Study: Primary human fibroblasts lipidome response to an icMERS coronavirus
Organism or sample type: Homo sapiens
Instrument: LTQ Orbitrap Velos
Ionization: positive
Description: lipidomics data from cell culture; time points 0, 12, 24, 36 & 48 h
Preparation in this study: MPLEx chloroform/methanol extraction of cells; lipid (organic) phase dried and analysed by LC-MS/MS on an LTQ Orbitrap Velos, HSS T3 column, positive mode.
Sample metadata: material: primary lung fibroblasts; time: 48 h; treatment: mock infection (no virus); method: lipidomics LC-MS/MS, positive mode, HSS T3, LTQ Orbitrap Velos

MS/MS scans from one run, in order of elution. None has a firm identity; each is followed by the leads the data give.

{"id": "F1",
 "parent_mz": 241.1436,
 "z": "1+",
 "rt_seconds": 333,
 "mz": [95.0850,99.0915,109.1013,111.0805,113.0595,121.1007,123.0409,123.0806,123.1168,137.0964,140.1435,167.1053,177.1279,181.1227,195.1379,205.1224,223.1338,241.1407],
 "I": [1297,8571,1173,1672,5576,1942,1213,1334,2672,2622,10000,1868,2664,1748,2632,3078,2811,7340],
 "annotation": ["C7H11+","","C8H13+","C7H11O+","C6H9O2+","C9H13+","","C8H11O+","C9H15+","C9H13O+","","","C12H17O+ (CH2O2 + H2O lost)","C11H17O2+ (C2H4O2 lost)","C12H19O2+ (CH2O2 lost)","C13H17O2+ (2 H2O lost)","C13H19O3+ (H2O lost)","C13H21O4+ precursor"]}
ID: Ion C13H21O4+, likely [M+H]+ of C13H20O4; structure open. (p = 0.77)

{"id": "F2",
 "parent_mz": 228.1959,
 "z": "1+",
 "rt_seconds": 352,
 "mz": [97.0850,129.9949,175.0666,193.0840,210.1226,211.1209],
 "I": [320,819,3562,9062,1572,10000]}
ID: Tentative composition C13H26NO2+. A better scan would help confirm this. Some main peaks are unassigned, so the spectrum may be mixed.

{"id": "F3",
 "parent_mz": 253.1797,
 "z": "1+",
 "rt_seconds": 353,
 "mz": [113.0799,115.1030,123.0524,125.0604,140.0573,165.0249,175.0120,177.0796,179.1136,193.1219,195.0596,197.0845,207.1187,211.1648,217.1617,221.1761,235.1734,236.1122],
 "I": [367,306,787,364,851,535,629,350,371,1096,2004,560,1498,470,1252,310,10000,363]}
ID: Ion C15H25O3+, likely [M+H]+ of C15H24O3; structure open. Some main peaks are unassigned, so the spectrum may be mixed.

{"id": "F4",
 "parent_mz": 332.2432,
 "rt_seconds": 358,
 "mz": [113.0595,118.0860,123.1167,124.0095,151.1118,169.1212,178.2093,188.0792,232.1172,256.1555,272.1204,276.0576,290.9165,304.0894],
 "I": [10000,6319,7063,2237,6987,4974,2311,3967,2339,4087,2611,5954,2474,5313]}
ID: Fragments with one fitting formula: 123.1167 C9H15+, 118.0860 C5H12NO2+. Ranked ion formulas (unconfirmed): C17H34NO5+ (score 0.28, explains 42%). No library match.

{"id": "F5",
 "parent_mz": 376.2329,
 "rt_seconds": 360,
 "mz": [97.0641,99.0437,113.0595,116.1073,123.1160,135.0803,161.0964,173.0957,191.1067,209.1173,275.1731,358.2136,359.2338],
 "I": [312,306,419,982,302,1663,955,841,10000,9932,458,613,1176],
 "annotation": ["","","C6H9O2+","","","C9H11O+","C11H13O+","C12H13O+","C12H15O2+","","","",""]}
ID: Tentative composition C18H34NO7+. The call may need more than this one scan. (p = 0.65)

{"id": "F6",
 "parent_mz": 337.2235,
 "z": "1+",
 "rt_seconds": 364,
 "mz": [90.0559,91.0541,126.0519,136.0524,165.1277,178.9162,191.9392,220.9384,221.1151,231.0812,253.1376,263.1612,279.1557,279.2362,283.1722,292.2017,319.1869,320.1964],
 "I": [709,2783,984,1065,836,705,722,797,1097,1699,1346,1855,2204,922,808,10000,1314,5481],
 "annotation": ["","C7H7+","","C8H8O2+•","C11H17O+","","","","C11H15N3O2+•","","","","","","","C16H26N3O2+ (CH3NO lost)","","C17H26N3O3+ (NH3 lost)"]}
ID: Tentative composition C17H29N4O3+. A better scan would help confirm this. (p = 0.72)

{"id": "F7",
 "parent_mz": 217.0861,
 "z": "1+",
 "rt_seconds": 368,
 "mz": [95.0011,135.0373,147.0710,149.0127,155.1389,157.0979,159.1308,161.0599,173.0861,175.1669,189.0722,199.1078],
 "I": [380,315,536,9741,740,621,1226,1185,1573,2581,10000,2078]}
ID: Composition C13H13O3+; not identified further. A better scan would help confirm this. Some main peaks are unassigned, so the spectrum may be mixed.

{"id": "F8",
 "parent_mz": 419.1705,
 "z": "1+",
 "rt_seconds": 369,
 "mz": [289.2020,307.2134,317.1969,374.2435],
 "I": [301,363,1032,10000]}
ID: Tentative composition C22H27O8+. This ion alone may not settle the call. Some main peaks are unassigned, so the spectrum may be mixed.

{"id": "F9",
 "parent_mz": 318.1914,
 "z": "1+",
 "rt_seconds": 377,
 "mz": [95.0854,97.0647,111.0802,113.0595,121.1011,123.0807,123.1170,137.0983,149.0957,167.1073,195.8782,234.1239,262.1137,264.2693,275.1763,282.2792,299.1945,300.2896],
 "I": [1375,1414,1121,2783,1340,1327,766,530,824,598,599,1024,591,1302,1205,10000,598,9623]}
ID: Tentative composition C15H28NO6+. The call may need more than this one scan.

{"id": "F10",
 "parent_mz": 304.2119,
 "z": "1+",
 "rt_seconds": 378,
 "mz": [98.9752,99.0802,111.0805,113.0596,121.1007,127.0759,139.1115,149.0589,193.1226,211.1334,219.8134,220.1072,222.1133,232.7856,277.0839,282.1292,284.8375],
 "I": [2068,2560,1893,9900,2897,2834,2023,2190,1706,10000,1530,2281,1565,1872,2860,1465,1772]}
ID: Ranked ion formulas (unconfirmed): C15H30NO5+ (score 0.64, explains 60%). Under C15H30NO5+: main product ions: 211.1334 C12H19O3+, 193.1226 C12H17O2+, 149.0589 C9H9O2+, 139.1115 C9H15O+, 127.0759 C7H11O2+, 121.1007 C9H13+, 113.0596 C6H9O2+, 111.0805 C7H11O+, 99.0802 C6H11O+. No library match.

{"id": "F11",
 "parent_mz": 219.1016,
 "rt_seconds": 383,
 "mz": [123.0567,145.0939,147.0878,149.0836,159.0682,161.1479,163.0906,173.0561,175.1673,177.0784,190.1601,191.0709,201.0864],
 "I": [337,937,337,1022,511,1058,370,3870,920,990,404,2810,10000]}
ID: Composition C13H15O3+; not identified further. A better scan would help confirm this. Some main peaks are unassigned, so the spectrum may be mixed.

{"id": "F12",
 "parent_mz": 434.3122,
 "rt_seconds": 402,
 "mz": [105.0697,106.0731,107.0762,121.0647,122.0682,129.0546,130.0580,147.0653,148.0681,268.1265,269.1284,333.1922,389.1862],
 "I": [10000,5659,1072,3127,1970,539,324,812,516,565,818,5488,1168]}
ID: Fragments with one fitting formula: 129.0546 C6H9O3+, 121.0647 C8H9O+, 105.0697 C8H9+. Formula: undetermined. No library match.

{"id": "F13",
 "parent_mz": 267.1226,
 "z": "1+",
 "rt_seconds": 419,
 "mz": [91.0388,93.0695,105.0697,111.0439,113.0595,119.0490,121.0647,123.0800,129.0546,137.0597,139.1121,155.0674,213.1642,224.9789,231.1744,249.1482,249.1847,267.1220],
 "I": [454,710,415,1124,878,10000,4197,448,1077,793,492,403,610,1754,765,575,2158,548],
 "annotation": ["C3H7O3+","C7H9+","C8H9+","C6H7O2+","C6H9O2+","C8H7O+","C8H9O+","C8H11O+","C6H9O3+","C8H9O2+","C9H15O+","","","","","","","C14H19O5+ precursor"]}
ID: Tentative composition C14H19O5+. (p = 0.59)

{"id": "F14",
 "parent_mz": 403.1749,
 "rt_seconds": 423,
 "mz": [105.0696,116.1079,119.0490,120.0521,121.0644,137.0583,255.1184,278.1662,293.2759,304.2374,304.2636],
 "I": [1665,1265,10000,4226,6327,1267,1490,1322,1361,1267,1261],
 "annotation": ["C8H9+","","C8H7O+","","C8H9O+","","","C20H22O+•","","",""]}
ID: Tentative composition C22H27O7+. A better scan would help confirm this. (p = 0.70)

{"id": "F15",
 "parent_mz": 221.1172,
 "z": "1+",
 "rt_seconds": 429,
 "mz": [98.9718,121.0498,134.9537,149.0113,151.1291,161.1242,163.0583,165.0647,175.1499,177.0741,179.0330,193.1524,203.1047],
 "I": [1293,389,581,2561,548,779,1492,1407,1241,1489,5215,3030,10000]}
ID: Composition C13H17O3+; not identified further. A better scan would help confirm this. Some main peaks are unassigned, so the spectrum may be mixed.

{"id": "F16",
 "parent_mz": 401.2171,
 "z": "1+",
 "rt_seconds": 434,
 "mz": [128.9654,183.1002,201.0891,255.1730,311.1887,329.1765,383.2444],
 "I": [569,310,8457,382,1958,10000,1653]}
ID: Composition C20H33O8+; not identified further. A better scan would help confirm this.

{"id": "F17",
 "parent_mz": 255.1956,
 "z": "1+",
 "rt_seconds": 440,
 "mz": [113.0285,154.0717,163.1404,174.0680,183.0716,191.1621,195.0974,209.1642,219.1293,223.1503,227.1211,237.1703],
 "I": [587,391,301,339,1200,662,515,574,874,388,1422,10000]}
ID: Composition C15H27O3+; not identified further. A better scan would help confirm this. Some main peaks are unassigned, so the spectrum may be mixed.

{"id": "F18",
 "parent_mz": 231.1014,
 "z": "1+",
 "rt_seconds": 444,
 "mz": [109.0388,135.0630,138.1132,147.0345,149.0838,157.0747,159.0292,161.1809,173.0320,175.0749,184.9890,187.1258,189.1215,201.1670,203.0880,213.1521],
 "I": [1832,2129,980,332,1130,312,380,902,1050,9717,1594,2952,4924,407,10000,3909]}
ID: Composition C14H15O3+; not identified further. A better scan would help confirm this. Some main peaks are unassigned, so the spectrum may be mixed.

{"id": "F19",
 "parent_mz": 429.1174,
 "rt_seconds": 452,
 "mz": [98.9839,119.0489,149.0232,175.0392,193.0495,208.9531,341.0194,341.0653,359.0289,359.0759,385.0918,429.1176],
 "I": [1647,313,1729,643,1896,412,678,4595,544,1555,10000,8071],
 "annotation": ["","","C8H5O3+","C10H7O3+","C10H9O4+","","","C18H13O7+ (C4H8O2 lost)","","C18H15O8+ (C4H6O lost)","C20H17O8+ (C2H4O lost)","C22H21O9+ precursor"]}
ID: Ion C22H21O9+, likely [M+H]+ of C22H20O9; structure open. Class: Carboxylic acids and derivatives. (p = 0.82).
Possible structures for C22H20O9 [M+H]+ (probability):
- 0.27 O=C1OCCOCCOC(=O)c2cccc(c2)C(=O)OCCOC(=O)c2cccc1c2
- 0.27 O=C1OCCOCCOC(=O)c2ccc(cc2)C(=O)OCCOC(=O)c2ccc1cc2
- 0.46 none of these

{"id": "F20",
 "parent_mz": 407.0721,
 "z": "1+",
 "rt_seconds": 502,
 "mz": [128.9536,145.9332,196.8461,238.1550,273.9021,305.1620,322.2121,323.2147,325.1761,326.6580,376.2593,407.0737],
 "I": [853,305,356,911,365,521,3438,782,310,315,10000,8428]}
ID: Tentative composition C20H16NaO8+. This ion alone may not settle the call. Some main peaks are unassigned, so the spectrum may be mixed.

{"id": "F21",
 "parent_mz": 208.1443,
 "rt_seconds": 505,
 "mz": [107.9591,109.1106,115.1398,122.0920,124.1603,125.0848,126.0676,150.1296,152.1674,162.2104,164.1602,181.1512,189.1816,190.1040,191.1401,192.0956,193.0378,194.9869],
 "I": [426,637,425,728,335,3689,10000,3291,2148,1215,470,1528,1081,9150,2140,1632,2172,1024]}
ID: Composition C11H18N3O+; not identified further. A better scan would help confirm this. Some main peaks are unassigned, so the spectrum may be mixed.

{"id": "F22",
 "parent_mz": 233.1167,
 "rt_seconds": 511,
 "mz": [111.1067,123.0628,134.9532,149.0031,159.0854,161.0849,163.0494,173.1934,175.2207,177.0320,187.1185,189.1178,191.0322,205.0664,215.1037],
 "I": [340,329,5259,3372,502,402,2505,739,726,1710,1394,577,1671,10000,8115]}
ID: Composition C14H17O3+; not identified further. A better scan would help confirm this. Some main peaks are unassigned, so the spectrum may be mixed.

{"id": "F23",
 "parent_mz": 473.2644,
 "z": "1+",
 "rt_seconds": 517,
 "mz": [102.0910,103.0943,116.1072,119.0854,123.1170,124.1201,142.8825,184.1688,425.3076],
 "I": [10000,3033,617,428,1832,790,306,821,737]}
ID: Fragments with one fitting formula: 123.1170 C9H15+, 116.1072 C6H14NO+. Formula: undetermined. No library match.

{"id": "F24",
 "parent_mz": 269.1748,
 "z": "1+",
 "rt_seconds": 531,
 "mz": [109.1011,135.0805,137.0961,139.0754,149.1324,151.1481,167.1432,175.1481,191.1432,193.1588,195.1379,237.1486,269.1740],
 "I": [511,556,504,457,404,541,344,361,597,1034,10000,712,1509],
 "annotation": ["C8H13+","C9H11O+","C9H13O+","C8H11O2+","C11H17+","C11H19+","","","C13H19O+ (C2H6O3 lost)","C13H21O+ (C2H4O3 lost)","C12H19O2+ (C3H6O2 lost)","C14H21O3+ (CH4O lost)","C15H25O4+ precursor"]}
ID: Ion C15H25O4+, likely [M+H]+ of C15H24O4; structure open. (p = 0.90)

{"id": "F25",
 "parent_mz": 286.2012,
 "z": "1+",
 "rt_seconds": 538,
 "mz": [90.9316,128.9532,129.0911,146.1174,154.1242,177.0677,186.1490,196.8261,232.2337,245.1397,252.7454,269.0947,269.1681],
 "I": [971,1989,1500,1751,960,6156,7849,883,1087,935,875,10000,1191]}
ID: Tentative composition C15H28NO4+.
